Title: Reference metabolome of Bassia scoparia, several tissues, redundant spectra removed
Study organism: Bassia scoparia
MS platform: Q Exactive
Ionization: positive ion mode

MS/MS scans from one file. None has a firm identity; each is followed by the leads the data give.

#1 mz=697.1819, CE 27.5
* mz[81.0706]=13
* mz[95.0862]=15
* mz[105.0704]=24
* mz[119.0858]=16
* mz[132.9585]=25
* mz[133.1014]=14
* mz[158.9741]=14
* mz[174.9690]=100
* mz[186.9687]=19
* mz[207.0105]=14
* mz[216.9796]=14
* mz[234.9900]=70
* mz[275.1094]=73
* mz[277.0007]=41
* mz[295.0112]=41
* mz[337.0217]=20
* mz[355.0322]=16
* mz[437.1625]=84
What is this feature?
Fragments with one fitting formula: 133.1014 C10H13+, 119.0858 C9H11+, 105.0704 C8H9+, 95.0862 C7H11+, 81.0706 C6H9+.

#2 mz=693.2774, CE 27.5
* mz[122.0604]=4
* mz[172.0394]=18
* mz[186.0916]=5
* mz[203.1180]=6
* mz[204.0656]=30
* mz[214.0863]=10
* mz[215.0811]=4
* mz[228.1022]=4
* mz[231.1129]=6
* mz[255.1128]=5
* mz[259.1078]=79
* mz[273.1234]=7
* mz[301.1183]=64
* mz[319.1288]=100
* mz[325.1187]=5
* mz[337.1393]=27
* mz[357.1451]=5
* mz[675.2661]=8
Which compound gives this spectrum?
Tentative composition C35H41N4O11+.
Peak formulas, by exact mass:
122.0604 C7H8NO+
172.0394 C10H6NO2+
186.0916 C12H12NO+
203.1180 C12H15N2O+
204.0656 C11H10NO3+
214.0863 C13H12NO2+
215.0811 C12H11N2O2+
228.1022 C14H14NO2+
231.1129 C13H15N2O2+
255.1128 C15H15N2O2+
259.1078 C14H15N2O3+
273.1234 C15H17N2O3+
301.1183 C16H17N2O4+
319.1288 C16H19N2O5+
325.1187 C18H17N2O4+
337.1393 C16H21N2O6+
357.1451 C19H21N2O5+
675.2661 C35H39N4O10+ loss of H2O

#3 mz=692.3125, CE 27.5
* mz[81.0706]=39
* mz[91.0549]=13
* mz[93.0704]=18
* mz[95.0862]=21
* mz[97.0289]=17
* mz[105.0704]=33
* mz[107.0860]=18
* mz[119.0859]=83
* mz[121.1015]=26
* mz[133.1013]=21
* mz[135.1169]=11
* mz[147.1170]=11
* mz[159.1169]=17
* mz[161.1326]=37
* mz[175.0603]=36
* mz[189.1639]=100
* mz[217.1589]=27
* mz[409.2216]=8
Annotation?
Tentative composition C31H50NO16+.
Peak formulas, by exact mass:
81.0706 C6H9+
91.0549 C7H7+
93.0704 C7H9+
95.0862 C7H11+
97.0289 C5H5O2+
105.0704 C8H9+
107.0860 C8H11+
119.0859 C9H11+
121.1015 C9H13+
133.1013 C10H13+
135.1169 C10H15+
147.1170 C11H15+
159.1169 C12H15+
161.1326 C12H17+
175.0603 C7H11O5+
189.1639 C14H21+
217.1589 C15H21O+
409.2216 C22H33O7+

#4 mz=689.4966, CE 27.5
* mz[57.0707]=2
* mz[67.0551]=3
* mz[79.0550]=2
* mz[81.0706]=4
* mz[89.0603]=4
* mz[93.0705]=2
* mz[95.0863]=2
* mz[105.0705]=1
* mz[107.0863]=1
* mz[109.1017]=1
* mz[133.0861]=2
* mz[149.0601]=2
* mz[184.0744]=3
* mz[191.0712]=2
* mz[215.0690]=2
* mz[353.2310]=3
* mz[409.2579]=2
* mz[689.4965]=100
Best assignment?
Fragments with one fitting formula: 133.0861 C6H13O3+, 109.1017 C8H13+, 105.0705 C8H9+, 93.0705 C7H9+, 89.0603 C4H9O2+.

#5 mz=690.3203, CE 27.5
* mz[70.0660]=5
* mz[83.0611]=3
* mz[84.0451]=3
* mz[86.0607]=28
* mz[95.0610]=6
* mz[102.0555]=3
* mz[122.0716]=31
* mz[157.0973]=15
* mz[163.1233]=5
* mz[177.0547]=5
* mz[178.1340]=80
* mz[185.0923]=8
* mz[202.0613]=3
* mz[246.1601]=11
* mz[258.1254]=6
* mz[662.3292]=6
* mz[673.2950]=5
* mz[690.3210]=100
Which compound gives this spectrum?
Fragments with one fitting formula: 163.1233 C10H15N2+, 157.0973 C7H13N2O2+, 122.0716 C6H8N3+, 95.0610 C5H7N2+, 86.0607 C4H8NO+. Candidate ion formulas, none certain: C30H44N9O10+ (score 0.22, explains 96%).

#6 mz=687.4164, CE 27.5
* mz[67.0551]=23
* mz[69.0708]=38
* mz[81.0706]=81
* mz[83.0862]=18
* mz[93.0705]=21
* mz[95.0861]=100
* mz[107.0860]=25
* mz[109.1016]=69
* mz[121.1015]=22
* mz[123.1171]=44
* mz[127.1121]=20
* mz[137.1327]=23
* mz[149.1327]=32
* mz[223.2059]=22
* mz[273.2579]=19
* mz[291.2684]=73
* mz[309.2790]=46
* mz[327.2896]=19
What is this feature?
Fragments with one fitting formula: 149.1327 C11H17+, 137.1327 C10H17+, 127.1121 C8H15O+, 123.1171 C9H15+, 121.1015 C9H13+, 109.1016 C8H13+, 107.0860 C8H11+, 95.0861 C7H11+, 93.0705 C7H9+, 83.0862 C6H11+.

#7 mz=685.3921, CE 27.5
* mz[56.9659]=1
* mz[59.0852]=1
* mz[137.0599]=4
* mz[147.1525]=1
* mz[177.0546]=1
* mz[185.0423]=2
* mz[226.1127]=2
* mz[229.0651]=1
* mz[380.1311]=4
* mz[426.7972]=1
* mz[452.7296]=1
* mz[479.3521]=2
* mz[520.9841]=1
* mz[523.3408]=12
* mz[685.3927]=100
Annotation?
Tentative composition C37H58NaO10+.
Peak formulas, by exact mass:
59.0852 C4H11+
137.0599 C8H9O2+
177.0546 C10H9O3+
185.0423 C6H10NaO5+
229.0651 C17H9O+
523.3408 C31H48NaO5+ loss of C6H10O5
685.3927 precursor
Ranked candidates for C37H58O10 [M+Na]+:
C=C(C)C1CCC2(C(=O)OC3OC(CO)C(O)C(O)C3O)CCC3(C)C(CCC4C5(C)C(CC(=O)OC)OC(C)(C)C5CCC43C)C12, p=0.10
COC(=O)C1(C)CCC2(C(=O)OC3OC(CO)C(O)C(O)C3O)CCC3(C)C(=CCC4C5(C)CCC(O)C(C)(C)C5CCC43C)C2C1, p=0.05
C=C(OC1OC(CO)C(O)C(O)C1O)C12CCC(C)C(C)(O)C1C1=CCC3C4(C)CC(O)C(O)C(C)(C=O)C4CCC3(C)C1(C)CC2, p=0.03
not listed, p=0.82

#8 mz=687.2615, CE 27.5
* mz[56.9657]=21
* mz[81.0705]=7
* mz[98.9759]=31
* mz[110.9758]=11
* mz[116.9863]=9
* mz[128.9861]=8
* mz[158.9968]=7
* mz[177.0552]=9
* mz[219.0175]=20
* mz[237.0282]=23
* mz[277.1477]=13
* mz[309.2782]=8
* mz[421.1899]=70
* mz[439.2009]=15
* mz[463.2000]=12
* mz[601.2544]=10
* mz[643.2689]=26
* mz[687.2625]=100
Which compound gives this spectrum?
Fragments with one fitting formula: 81.0705 C6H9+.

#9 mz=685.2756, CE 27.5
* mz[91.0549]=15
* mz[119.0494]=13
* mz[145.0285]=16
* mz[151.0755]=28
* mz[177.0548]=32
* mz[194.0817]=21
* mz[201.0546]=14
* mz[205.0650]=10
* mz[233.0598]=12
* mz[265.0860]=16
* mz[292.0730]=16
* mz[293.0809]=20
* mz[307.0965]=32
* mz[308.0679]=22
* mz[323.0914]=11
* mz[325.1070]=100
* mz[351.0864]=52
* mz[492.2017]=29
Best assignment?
Fragments with one fitting formula: 91.0549 C7H7+. Candidate ion formulas, none certain: C38H41N2O10+ (score 0.25, explains 100%).

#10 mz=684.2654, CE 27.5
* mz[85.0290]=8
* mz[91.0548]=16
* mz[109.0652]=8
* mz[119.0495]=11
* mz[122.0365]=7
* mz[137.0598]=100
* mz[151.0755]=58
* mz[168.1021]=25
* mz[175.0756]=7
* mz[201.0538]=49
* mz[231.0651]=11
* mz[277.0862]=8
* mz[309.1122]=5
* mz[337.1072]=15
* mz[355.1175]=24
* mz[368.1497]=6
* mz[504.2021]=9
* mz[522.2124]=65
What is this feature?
Losses from the precursor: C6H10O5 to 522.2124. Candidate ion formulas, none certain: C35H42NO13+ (score 0.54, explains 92%). Under C35H42NO13+: peaks explained: 522.2124 C29H32NO8+, 504.2021 C29H30NO7+, 368.1497 C21H22NO5+, 355.1175 C20H19O6+, 337.1072 C20H17O5+, 309.1122 C19H17O4+, 277.0862 C18H13O3+, 231.0651 C13H11O4+, 175.0756 C11H11O2+, 168.1021 C9H14NO2+, 151.0755 C9H11O2+, 137.0598 C8H9O2+, 119.0495 C8H7O+, 109.0652 C7H9O+, 91.0548 C7H7+, 85.0290 C4H5O2+.

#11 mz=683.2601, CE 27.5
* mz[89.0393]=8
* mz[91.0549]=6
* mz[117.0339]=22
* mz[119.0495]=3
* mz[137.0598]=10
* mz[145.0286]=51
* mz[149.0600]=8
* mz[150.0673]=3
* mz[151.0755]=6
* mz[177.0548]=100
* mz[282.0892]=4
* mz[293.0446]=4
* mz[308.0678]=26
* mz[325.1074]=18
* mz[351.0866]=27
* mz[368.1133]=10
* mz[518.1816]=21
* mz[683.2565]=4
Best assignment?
Fragments with one fitting formula: 91.0549 C7H7+, 89.0393 C7H5+. Candidate ion formulas, none certain: C38H39N2O10+ (score 0.24, explains 100%).

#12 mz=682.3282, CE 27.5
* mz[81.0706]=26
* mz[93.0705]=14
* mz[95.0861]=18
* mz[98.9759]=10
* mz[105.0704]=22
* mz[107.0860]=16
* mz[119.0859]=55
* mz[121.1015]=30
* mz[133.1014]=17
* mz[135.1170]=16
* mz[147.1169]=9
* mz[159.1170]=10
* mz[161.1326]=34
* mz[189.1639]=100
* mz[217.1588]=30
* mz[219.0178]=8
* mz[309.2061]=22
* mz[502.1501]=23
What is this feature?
Candidate ion formulas, none certain: C30H52NO16+ (score 0.87, explains 83%); C43H44N3O5+ (score 0.12, explains 83%). The first would be C30H48O16 as [M+NH4]+. Under C30H52NO16+: fragments: 309.2061 C18H29O4+, 217.1588 C15H21O+, 189.1639 C14H21+, 161.1326 C12H17+, 159.1170 C12H15+, 147.1169 C11H15+, 135.1170 C10H15+, 133.1014 C10H13+, 121.1015 C9H13+, 119.0859 C9H11+, 107.0860 C8H11+, 105.0704 C8H9+, 95.0861 C7H11+, 93.0705 C7H9+, 81.0706 C6H9+.

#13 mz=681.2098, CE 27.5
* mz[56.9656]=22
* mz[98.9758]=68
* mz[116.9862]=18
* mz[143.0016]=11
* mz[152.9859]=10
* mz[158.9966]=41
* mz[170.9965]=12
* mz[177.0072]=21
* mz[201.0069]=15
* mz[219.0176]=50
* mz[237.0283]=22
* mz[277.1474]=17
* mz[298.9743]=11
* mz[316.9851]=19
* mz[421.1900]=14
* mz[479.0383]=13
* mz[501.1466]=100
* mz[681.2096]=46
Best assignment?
Losses from the precursor: C6H12O6 to 501.1466.

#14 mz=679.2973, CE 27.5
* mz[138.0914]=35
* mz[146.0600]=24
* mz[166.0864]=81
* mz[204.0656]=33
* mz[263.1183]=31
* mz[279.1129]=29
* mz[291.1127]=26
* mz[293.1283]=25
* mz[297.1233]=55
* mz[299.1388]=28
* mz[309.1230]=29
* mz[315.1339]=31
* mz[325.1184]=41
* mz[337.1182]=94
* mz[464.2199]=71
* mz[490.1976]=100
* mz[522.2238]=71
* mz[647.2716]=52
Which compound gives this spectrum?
[M+H]+ of C35H42N4O10; best candidate, uncertain: Hv-NCC-1, COC(=O)C1C(=O)c2c([nH]c(Cc3[nH]c(C=O)c(C)c3CCO)c2C)C1c1[nH]c(CC2NC(=O)C(C(O)CO)=C2C)c(C)c1CCC(=O)O. Likely class: Tetrapyrroles and derivatives.
Peak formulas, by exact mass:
138.0914 C8H12NO+
146.0600 C9H8NO+
166.0864 C9H12NO2+
204.0656 C11H10NO3+
263.1183 C17H15N2O+
279.1129 C17H15N2O2+
291.1127 C18H15N2O2+
293.1283 C18H17N2O2+
297.1233 C17H17N2O3+
299.1388 C17H19N2O3+
309.1230 C18H17N2O3+
315.1339 C17H19N2O4+
325.1184 C18H17N2O4+
337.1182 C19H17N2O4+
464.2199 C26H30N3O5+
490.1976 C27H28N3O6+ loss of C8H15NO4
522.2238 C28H32N3O7+ loss of C7H11NO3
647.2716 C34H39N4O9+ loss of CH4O
Ranked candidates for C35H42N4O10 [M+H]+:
Hv-NCC-1, COC(=O)C1C(=O)c2c([nH]c(Cc3[nH]c(C=O)c(C)c3CCO)c2C)C1c1[nH]c(CC2NC(=O)C(C(O)CO)=C2C)c(C)c1CCC(=O)O, p=0.58
not listed, p=0.42

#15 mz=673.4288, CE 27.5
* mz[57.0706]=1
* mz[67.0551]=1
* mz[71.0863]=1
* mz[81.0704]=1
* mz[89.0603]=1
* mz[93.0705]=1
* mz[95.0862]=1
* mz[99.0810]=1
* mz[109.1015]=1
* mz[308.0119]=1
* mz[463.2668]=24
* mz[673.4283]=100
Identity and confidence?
Candidate ion formulas, none certain: C37H62NaO9+ (score 0.58, explains 83%). The first would be C37H62O9 as [M+Na]+. Under C37H62NaO9+: fragment formulas: 463.2668 C24H40NaO7+, 109.1015 C8H13+.

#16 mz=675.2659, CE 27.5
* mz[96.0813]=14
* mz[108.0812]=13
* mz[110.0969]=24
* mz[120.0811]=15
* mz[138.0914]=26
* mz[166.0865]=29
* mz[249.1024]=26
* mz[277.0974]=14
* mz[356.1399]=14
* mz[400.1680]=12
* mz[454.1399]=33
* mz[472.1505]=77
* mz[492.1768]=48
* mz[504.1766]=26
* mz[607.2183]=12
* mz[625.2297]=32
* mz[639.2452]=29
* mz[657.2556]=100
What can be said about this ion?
Likely formula C35H38N4O10 ([M+H]+, ion C35H39N4O10+). Likely class: Tetrapyrroles and derivatives.
Peak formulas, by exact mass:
96.0813 C6H10N+
108.0812 C7H10N+
110.0969 C7H12N+
120.0811 C8H10N+
138.0914 C8H12NO+
166.0865 C9H12NO2+
249.1024 C16H13N2O+
277.0974 C17H13N2O2+
356.1399 C22H18N3O2+
454.1399 C26H20N3O5+
472.1505 C26H22N3O6+
492.1768 C26H26N3O7+ loss of C9H13NO3
504.1766 C27H26N3O7+ loss of C8H13NO3
607.2183 C34H31N4O7+ loss of CH8O3
625.2297 C34H33N4O8+ loss of CH6O2
639.2452 C35H35N4O8+ loss of 2 H2O
657.2556 C35H37N4O9+ loss of H2O

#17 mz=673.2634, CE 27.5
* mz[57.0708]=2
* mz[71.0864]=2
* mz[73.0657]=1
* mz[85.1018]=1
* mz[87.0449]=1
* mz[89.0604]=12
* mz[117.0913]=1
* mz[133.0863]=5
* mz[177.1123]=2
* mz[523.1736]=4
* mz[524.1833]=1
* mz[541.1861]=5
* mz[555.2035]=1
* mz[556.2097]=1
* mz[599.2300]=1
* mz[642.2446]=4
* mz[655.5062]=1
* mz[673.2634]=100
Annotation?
Fragments with one fitting formula: 133.0863 C6H13O3+, 117.0913 C6H13O2+, 89.0604 C4H9O2+, 85.1018 C6H13+.

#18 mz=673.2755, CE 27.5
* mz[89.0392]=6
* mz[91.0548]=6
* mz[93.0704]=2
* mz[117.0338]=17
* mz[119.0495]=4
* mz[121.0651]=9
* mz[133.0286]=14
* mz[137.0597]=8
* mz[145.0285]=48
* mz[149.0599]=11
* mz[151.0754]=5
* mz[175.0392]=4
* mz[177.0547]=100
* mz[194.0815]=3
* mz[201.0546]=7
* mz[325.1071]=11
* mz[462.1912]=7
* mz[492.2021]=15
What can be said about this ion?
Fragments with one fitting formula: 121.0651 C8H9O+, 91.0548 C7H7+, 89.0392 C7H5+. Candidate ion formulas, none certain: C37H41N2O10+ (score 0.27, explains 100%).

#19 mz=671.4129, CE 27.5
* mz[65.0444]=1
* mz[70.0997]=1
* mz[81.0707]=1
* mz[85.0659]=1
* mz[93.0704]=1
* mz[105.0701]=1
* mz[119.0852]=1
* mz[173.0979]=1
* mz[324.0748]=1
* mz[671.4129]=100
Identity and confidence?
Tentative composition C37H60NaO9+.
Peak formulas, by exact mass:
81.0707 C6H9+
85.0659 C5H9O+
93.0704 C7H9+
105.0701 C8H9+
119.0852 C9H11+
671.4129 precursor

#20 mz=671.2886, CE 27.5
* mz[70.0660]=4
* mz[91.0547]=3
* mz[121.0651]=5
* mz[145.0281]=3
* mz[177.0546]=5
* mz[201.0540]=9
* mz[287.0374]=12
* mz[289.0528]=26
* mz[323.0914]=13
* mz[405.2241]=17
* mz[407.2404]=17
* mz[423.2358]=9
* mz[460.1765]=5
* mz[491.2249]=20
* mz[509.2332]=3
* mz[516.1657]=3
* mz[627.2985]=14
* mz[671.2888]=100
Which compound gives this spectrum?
Losses from the precursor: CO2 to 627.2985, C6H12O6 to 491.2249. Fragments with one fitting formula: 121.0651 C8H9O+, 91.0547 C7H7+.

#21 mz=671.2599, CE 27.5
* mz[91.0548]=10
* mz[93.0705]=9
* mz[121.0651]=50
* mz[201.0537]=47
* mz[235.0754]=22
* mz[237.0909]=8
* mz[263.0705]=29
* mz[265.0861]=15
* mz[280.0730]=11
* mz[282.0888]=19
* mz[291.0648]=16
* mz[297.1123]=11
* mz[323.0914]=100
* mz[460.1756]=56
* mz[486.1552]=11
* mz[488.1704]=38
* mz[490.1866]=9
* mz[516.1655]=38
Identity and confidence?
Candidate ion formulas, none certain: C37H39N2O10+ (score 0.71, explains 93%). The first would be C37H38N2O10 as [M+H]+. Under C37H39N2O10+: peaks explained: 516.1655 C29H26NO8+, 490.1866 C28H28NO7+, 488.1704 C28H26NO7+, 486.1552 C28H24NO7+, 460.1756 C27H26NO6+, 323.0914 C19H15O5+, 297.1123 C18H17O4+, 291.0648 C18H11O4+, 265.0861 C17H13O3+, 263.0705 C17H11O3+, 237.0909 C16H13O2+, 235.0754 C16H11O2+, 121.0651 C8H9O+, 93.0705 C7H9+, 91.0548 C7H7+.

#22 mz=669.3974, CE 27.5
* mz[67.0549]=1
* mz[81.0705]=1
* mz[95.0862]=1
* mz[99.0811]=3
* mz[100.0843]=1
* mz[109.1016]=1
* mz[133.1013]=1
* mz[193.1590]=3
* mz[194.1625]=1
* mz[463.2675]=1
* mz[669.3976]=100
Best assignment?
Tentative composition C37H58NaO9+.
Peak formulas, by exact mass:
67.0549 C5H7+
81.0705 C6H9+
95.0862 C7H11+
99.0811 C6H11O+
109.1016 C8H13+
133.1013 C10H13+
193.1590 C13H21O+
463.2675 C24H40NaO7+
669.3976 precursor

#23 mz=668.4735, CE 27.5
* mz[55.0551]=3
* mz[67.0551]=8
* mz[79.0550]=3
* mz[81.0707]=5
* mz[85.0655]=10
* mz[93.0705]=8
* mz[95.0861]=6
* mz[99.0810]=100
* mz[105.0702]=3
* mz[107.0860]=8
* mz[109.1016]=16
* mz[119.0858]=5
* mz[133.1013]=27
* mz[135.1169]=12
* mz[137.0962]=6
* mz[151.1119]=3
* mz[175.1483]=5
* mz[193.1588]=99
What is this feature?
Likely formula C37H62O9 ([M+NH4]+, ion C37H66NO9+).
Peak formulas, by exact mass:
67.0551 C5H7+
81.0707 C6H9+
85.0655 C5H9O+
93.0705 C7H9+
95.0861 C7H11+
99.0810 C6H11O+
107.0860 C8H11+
109.1016 C8H13+
119.0858 C9H11+
133.1013 C10H13+
135.1169 C10H15+
137.0962 C9H13O+
175.1483 C13H19+
193.1588 C13H21O+

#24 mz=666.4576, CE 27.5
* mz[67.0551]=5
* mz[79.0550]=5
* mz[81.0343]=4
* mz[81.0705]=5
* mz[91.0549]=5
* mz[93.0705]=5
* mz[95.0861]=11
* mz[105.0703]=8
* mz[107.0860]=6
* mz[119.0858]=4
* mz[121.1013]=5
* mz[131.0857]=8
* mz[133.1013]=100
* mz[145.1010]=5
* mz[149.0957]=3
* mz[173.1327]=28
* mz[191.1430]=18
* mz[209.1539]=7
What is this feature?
Likely formula C37H60O9 ([M+NH4]+, ion C37H64NO9+).
Peak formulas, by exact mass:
67.0551 C5H7+
79.0550 C6H7+
81.0343 C5H5O+
81.0705 C6H9+
91.0549 C7H7+
93.0705 C7H9+
95.0861 C7H11+
105.0703 C8H9+
107.0860 C8H11+
119.0858 C9H11+
121.1013 C9H13+
131.0857 C10H11+
133.1013 C10H13+
145.1010 C11H13+
173.1327 C13H17+
191.1430 C13H19O+
209.1539 C13H21O2+

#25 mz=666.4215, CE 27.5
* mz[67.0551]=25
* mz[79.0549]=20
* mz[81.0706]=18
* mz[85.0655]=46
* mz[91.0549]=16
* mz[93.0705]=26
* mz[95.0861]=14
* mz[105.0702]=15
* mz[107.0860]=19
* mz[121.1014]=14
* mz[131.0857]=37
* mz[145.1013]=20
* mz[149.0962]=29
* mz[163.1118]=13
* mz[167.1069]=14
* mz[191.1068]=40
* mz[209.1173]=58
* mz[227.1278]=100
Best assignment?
Likely formula C36H56O10 ([M+NH4]+, ion C36H60NO10+).
Peak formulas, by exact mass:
67.0551 C5H7+
79.0549 C6H7+
81.0706 C6H9+
85.0655 C5H9O+
91.0549 C7H7+
93.0705 C7H9+
95.0861 C7H11+
105.0702 C8H9+
107.0860 C8H11+
121.1014 C9H13+
131.0857 C10H11+
145.1013 C11H13+
149.0962 C10H13O+
163.1118 C11H15O+
167.1069 C10H15O2+
191.1068 C12H15O2+
209.1173 C12H17O3+
227.1278 C12H19O4+
